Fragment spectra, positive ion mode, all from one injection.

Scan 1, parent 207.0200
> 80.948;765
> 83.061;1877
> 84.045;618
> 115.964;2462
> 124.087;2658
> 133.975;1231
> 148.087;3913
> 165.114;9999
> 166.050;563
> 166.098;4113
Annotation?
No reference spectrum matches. No formula scored well. Retention time: 8.2 min.

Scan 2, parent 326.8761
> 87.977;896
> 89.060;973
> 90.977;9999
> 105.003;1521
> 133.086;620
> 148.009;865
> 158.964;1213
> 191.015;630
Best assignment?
Reads as inorganic or metal-containing ion. Retention time: 8.2 min.

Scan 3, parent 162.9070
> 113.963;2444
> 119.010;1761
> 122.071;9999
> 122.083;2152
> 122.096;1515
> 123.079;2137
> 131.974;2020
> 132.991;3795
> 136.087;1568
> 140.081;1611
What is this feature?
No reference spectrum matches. No formula scored well. Retention time: 8.2 min.

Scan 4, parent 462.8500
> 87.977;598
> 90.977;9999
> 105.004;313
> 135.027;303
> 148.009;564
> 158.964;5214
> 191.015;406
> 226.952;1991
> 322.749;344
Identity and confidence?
Likely salt cluster ion: C4H8O10Cl2Na6K+. Retention time: 8.3 min.

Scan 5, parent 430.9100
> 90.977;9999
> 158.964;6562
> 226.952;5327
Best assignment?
Reads as inorganic or metal-containing ion. Retention time: 8.2 min.

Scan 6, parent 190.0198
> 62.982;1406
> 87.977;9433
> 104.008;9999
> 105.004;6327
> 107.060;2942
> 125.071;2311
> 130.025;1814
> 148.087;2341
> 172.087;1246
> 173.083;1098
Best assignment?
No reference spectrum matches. No formula scored well. Retention time: 8.2 min.

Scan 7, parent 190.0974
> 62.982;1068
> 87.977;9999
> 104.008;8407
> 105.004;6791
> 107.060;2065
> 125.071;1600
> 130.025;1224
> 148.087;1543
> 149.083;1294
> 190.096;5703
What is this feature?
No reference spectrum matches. No formula scored well. Losses from the precursor: C2H2O to 148.087. By mass alone: 149.083 C7H9N4+, 148.087 C8H10N3+, 107.060 C6H7N2+. Retention time: 8.3 min.

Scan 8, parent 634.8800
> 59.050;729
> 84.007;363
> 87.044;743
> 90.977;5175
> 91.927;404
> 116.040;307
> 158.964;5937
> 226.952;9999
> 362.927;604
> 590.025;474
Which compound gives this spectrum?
Reads as inorganic or metal-containing ion. Retention time: 8.2 min.

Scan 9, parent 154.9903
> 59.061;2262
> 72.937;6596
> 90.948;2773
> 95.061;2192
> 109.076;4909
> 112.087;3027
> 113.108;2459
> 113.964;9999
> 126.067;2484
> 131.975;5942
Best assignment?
Likely iron adduct ion: FeC4H7N2O+. Retention time: 8.2 min.

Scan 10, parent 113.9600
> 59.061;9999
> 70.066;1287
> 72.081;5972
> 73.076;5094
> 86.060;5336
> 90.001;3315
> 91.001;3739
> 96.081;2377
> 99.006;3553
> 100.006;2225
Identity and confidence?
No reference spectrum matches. No formula scored well. Retention time: 8.3 min.

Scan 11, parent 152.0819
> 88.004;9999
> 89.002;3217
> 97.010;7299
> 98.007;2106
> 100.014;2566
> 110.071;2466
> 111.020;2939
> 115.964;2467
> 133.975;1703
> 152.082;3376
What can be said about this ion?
Tentative composition C7H10N3O+. A better scan would help confirm this. Retention time: 8.2 min.

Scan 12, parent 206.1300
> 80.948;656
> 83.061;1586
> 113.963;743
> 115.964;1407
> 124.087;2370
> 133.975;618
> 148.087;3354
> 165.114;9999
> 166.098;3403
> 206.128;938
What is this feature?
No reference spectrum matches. No formula scored well. By mass alone: 166.098 C8H12N3O+, 148.087 C8H10N3+, 124.087 C6H10N3+, 83.061 C4H7N2+. Retention time: 8.3 min.

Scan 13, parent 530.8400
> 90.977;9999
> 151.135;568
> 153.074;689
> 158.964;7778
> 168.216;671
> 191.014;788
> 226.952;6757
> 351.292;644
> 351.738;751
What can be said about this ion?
Likely salt cluster ion: C5H9O12Cl2Na7K+. Retention time: 8.2 min.

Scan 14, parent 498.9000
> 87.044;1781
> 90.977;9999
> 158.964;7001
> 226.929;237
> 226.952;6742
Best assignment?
Likely salt cluster ion: C7H3O10F6Na6+. Retention time: 8.3 min.

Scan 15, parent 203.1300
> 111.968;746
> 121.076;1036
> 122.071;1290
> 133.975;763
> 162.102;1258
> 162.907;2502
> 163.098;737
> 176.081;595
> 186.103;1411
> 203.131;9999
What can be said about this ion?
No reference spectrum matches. No formula scored well. Losses from the precursor: NH3 to 186.103. By mass alone: 163.098 C8H11N4+, 162.102 C9H12N3+, 122.071 C6H8N3+, 121.076 C7H9N2+. Retention time: 8.3 min.

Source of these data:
Acquired on: Q Exactive
Preparation in this study: DDA LC-MS/MS on Q Exactive; plasma (NIST SRM 1950) alone or spiked with PEG or swab extract.
Material: polyethylene glycol
Run type: standard
Method: DDA, Q Exactive
Project: KendrickMassFilter EvaluationDataset PUBLIC
MassIVE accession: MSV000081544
